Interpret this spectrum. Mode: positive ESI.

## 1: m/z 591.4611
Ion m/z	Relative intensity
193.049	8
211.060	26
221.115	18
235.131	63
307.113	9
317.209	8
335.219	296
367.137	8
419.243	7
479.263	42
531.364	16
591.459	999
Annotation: Tentative composition C36H63O6+. This scan alone may not settle the call. Retention time: 6.1 min.

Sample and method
Organism or sample type: Zea mays, Bacillus subtilis
Mass spectrometer: Q-Exactive
Preparation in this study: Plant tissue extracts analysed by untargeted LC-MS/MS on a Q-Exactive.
Run details: time: time point T2; material: seed
Title: Corn Time Laps II
Accession: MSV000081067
